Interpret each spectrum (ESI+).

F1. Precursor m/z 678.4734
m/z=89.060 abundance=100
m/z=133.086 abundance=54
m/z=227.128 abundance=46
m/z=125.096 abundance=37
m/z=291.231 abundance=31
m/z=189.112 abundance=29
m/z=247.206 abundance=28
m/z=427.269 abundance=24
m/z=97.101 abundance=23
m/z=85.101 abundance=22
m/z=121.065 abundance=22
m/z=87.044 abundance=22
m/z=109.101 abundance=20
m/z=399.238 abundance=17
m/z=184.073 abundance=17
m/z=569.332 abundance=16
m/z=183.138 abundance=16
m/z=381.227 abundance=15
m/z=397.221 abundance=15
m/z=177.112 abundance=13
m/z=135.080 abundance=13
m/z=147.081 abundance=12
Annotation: Small ions: 133.086 C6H13O3+, 125.096 C8H13O+, 121.065 C8H9O+, 109.101 C8H13+, 97.101 C7H13+, 89.060 C4H9O2+, 87.044 C4H7O2+, 85.101 C6H13+. Often a marker: 133.086 (polyethylene glycol unit), 89.060 (polyethylene glycol unit); isomers are possible. Retention time: 378 s.

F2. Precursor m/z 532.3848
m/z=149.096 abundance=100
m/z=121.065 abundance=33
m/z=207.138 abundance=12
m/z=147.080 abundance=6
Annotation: Ion C28H54NO8+, likely [M+NH4]+ of C28H50O8; structure open. A better scan would help confirm this. Retention time: 374 s.
Ranked candidates for C28H50O8 [M+NH4]+: CC(C)(C)CC(C)(C)c1ccc(OCCOCCOCCOCCOCCOCCOCCO)cc1, p=38%; CCCCCCCCc1ccccc1OCCOCCOCCOCCOCCOCCOCCO, p=3%; not listed, p=59%

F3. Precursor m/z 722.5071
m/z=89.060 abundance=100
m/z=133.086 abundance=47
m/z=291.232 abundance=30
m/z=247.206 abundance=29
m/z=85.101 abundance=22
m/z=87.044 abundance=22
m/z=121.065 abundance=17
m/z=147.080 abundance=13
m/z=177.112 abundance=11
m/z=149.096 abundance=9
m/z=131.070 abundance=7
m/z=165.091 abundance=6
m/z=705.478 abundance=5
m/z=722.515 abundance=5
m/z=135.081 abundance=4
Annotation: Peaks explained: 133.086 C6H13O3+, 89.060 C4H9O2+. Tentatively CCCCCCCCCc1ccc(OCCOCCOCCOCCOCCOCCOCCOCCOCCOCCOCCO)cc1 or a related isomer (C37H68O12, [M+NH4]+). Likely class: Phenol ethers. Retention time: 378 s.
Ranked candidates for C37H68O12 [M+NH4]+: CCCCCCCCCc1ccc(OCCOCCOCCOCCOCCOCCOCCOCCOCCOCCOCCO)cc1, p=37%; CCCCCCC(C)(C)c1ccc(OCCOCCOCCOCCOCCOCCOCCOCCOCCOCCOCCO)cc1, p=11%; CCC(C)CCC(CC)c1ccc(OCCOCCOCCOCCOCCOCCOCCOCCOCCOCCOCCO)cc1, p=6%; not listed, p=46%

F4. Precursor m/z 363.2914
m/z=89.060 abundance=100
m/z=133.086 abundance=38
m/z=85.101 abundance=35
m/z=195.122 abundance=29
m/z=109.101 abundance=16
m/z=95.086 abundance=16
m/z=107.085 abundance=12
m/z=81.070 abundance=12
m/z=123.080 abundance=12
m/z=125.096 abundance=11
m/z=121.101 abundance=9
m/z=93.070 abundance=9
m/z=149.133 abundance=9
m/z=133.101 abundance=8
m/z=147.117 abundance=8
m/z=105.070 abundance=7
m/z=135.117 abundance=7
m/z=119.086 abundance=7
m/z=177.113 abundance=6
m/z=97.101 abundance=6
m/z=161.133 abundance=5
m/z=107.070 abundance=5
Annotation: Small ions: 133.086 C6H13O3+, 123.080 C8H11O+, 109.101 C8H13+, 107.085 C8H11+, 95.086 C7H11+, 89.060 C4H9O2+, 85.101 C6H13+, 81.070 C6H9+. Often a marker: 133.086 (polyethylene glycol unit), 89.060 (polyethylene glycol unit); isomers are possible. Retention time: 376 s.

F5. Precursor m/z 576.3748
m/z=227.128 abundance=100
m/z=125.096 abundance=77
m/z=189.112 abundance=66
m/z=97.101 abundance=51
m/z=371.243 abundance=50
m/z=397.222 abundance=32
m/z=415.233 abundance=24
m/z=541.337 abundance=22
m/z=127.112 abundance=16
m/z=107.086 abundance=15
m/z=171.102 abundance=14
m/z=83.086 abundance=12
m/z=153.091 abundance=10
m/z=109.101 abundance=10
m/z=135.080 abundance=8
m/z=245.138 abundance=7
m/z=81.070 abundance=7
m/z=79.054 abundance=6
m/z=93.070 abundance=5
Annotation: Losses from the precursor: H2O + NH3 to 541.337. Peaks explained: 415.233 C21H35O8+, 371.243 C20H35O6+, 227.128 C12H19O4+, 189.112 C9H17O4+, 125.096 C8H13O+, 97.101 C7H13+. Best ion formula, uncertain: C29H54NO10+. Retention time: 377 s.

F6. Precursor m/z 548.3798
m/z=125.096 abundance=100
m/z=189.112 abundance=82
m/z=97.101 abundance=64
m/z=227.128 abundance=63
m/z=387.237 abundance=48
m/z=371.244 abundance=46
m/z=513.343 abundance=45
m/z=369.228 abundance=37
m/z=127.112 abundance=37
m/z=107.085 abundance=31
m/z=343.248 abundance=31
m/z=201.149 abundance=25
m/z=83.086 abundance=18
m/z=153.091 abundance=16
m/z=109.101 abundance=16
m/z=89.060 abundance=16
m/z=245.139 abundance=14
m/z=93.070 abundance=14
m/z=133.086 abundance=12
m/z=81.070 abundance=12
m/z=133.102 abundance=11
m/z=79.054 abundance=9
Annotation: Losses from the precursor: H2O + NH3 to 513.343. Best ion formula, uncertain: C28H54NO9+. Retention time: 377 s.

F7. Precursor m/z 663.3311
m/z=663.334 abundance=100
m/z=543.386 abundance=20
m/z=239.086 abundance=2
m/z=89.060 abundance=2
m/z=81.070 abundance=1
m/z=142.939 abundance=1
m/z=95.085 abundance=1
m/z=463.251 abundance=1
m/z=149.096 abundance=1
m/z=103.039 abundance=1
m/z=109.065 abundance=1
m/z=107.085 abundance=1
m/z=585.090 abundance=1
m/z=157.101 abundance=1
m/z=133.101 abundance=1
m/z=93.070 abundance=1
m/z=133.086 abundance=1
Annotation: Small ions: 149.096 C10H13O+, 103.039 C4H7O3+, 95.085 C7H11+, 89.060 C4H9O2+, 81.070 C6H9+. Retention time: 372 s.

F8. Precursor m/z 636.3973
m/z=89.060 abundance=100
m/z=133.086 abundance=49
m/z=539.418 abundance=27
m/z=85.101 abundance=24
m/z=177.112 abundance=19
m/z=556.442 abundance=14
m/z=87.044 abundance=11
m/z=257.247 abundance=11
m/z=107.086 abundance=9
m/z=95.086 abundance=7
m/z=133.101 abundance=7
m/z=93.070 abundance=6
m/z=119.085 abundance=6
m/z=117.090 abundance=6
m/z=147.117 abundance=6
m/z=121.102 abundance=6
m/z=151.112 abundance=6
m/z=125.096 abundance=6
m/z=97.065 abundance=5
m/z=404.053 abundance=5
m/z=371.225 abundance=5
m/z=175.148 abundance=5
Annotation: Losses from the precursor: SO3 to 556.442. Peaks explained: 177.112 C8H17O4+, 133.086 C6H13O3+, 89.060 C4H9O2+, 85.101 C6H13+. Tentatively CCCCCCCCCCCCOCCOCCOCCOCCOCCOCCOCCOCCOS(=O)(=O)O or a related isomer (C28H58O12S, [M+NH4]+). Likely class: Organic sulfuric acids and derivatives. Retention time: 372 s.
Ranked candidates for C28H58O12S [M+NH4]+: CCCCCCCCCCCCOCCOCCOCCOCCOCCOCCOCCOCCOS(=O)(=O)O, p=70%; not listed, p=30%

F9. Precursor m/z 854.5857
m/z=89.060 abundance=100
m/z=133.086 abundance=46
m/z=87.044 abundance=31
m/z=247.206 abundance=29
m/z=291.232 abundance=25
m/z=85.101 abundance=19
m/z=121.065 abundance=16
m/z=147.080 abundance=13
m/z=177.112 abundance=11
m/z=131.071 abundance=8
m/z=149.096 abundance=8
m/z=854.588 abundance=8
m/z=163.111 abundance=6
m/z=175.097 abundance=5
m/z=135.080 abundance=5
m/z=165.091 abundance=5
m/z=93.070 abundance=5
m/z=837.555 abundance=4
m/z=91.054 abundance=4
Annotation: Fragment formulas: 291.232 C19H31O2+, 247.206 C17H27O+, 133.086 C6H13O3+, 89.060 C4H9O2+, 87.044 C4H7O2+, 85.101 C6H13+. Tentatively CCCCCCCCCc1ccc(OCCOCCOCCOCCOCCOCCOCCOCCOCCOCCOCCOCCOCCOCCO)cc1 or a related isomer (C43H80O15, [M+NH4]+). Retention time: 376 s.
Ranked candidates for C43H80O15 [M+NH4]+: CCCCCCCCCc1ccc(OCCOCCOCCOCCOCCOCCOCCOCCOCCOCCOCCOCCOCCOCCO)cc1, p=33%; CCC(C)CCC(CC)c1ccc(OCCOCCOCCOCCOCCOCCOCCOCCOCCOCCOCCOCCOCCOCCO)cc1, p=6%; CCCCCCC(C)(C)c1ccc(OCCOCCOCCOCCOCCOCCOCCOCCOCCOCCOCCOCCOCCOCCO)cc1, p=4%; not listed, p=57%

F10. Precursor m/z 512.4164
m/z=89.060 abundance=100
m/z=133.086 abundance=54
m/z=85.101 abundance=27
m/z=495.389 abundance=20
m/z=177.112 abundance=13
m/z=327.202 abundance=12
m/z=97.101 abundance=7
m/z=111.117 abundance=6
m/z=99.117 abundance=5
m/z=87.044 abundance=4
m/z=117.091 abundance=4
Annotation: Losses from the precursor: NH3 to 495.389. [M+NH4]+ of C26H54O8; probably Dodecylheptaglycol, CCCCCCCCCCCCOCCOCCOCCOCCOCCOCCOCCO or a near isomer. Likely class: Organooxygen compounds. Retention time: 374 s.
Ranked candidates for C26H54O8 [M+NH4]+: Dodecylheptaglycol, CCCCCCCCCCCCOCCOCCOCCOCCOCCOCCOCCO, p=70%; not listed, p=30%

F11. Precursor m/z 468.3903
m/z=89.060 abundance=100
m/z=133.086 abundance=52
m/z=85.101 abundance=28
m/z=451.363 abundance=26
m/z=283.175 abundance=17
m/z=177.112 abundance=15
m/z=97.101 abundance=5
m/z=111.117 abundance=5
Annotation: Losses from the precursor: NH3 to 451.363. Assigned ions: 451.363 C24H51O7+, 283.175 C12H27O7+, 97.101 C7H13+, 85.101 C6H13+. Ion C24H54NO7+, likely [M+NH4]+ of C24H50O7; structure open. Likely class: Organooxygen compounds. Retention time: 375 s.
Ranked candidates for C24H50O7 [M+NH4]+: Hexaethylene glycol monododecyl ether, CCCCCCCCCCCCOCCOCCOCCOCCOCCOCCO, p=38%; CCCCCCCCCCC(C)OCCOCCOCCOCCOCCOCCO (in silico), p=5%; not listed, p=57%

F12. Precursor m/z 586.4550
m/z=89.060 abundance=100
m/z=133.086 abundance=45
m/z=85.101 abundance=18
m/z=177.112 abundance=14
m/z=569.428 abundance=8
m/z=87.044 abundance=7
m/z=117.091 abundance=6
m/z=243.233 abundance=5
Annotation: Peaks explained: 177.112 C8H17O4+, 133.086 C6H13O3+, 117.091 C6H13O2+, 89.060 C4H9O2+, 87.044 C4H7O2+, 85.101 C6H13+. Tentatively CCCCCCCCCCCOCCOCCOCCOCCOCCOCCOCCOCCOCCO or a related isomer (C29H60O10, [M+NH4]+). Likely class: Organooxygen compounds. Retention time: 372 s.
Ranked candidates for C29H60O10 [M+NH4]+: CCCCCCCCCCCOCCOCCOCCOCCOCCOCCOCCOCCOCCO, p=69%; not listed, p=31%

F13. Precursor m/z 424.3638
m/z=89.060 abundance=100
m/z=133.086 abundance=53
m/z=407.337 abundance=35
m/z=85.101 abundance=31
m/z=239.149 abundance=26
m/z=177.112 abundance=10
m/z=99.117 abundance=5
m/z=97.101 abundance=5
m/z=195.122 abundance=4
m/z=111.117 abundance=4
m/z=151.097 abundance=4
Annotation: Losses from the precursor: NH3 to 407.337. [M+NH4]+ of C22H46O6; probably Laureth-5, CCCCCCCCCCCCOCCOCCOCCOCCOCCO or a near isomer. Likely class: Organooxygen compounds. Retention time: 376 s.
Ranked candidates for C22H46O6 [M+NH4]+: Laureth-5, CCCCCCCCCCCCOCCOCCOCCOCCOCCO, p=82%; not listed, p=18%

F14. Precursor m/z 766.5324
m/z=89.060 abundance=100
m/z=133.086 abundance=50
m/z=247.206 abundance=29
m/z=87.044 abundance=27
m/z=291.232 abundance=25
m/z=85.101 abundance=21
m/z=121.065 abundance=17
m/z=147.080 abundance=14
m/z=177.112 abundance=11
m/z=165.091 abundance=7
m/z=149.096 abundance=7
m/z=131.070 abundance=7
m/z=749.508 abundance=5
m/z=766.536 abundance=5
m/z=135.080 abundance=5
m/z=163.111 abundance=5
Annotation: Main product ions: 291.232 C19H31O2+, 247.206 C17H27O+, 133.086 C6H13O3+, 89.060 C4H9O2+, 87.044 C4H7O2+, 85.101 C6H13+. Tentatively CCCCCCCCCc1ccc(OCCOCCOCCOCCOCCOCCOCCOCCOCCOCCOCCOCCO)cc1 or a related isomer (C39H72O13, [M+NH4]+). Retention time: 378 s.
Ranked candidates for C39H72O13 [M+NH4]+: CCCCCCCCCc1ccc(OCCOCCOCCOCCOCCOCCOCCOCCOCCOCCOCCOCCO)cc1, p=33%; CCCCCCC(C)(C)c1ccc(OCCOCCOCCOCCOCCOCCOCCOCCOCCOCCOCCOCCO)cc1, p=4%; not listed, p=63%

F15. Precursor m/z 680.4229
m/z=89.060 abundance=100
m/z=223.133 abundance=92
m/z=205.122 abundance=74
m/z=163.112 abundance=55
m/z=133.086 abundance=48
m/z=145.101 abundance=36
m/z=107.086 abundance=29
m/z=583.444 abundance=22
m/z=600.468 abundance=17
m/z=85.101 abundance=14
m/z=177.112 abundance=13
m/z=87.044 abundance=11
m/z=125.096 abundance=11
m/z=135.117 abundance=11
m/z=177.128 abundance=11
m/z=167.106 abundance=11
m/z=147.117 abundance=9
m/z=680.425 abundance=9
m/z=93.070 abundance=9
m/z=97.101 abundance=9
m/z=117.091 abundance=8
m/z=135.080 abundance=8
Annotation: Ion C30H66NO13S+, likely [M+NH4]+ of C30H62O13S; structure open. A better scan would help confirm this. Retention time: 373 s.
Ranked candidates for C30H62O13S [M+NH4]+: CCCCCCCCCCCCOCCOCCOCCOCCOCCOCCOCCOCCOCCOS(=O)(=O)O, p=35%; not listed, p=65%

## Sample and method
Organism listed for the study: Homo sapiens
Mass spectrometer: Q Exactive
Sample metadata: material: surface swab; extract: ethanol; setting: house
Project: Homechem LCMS data
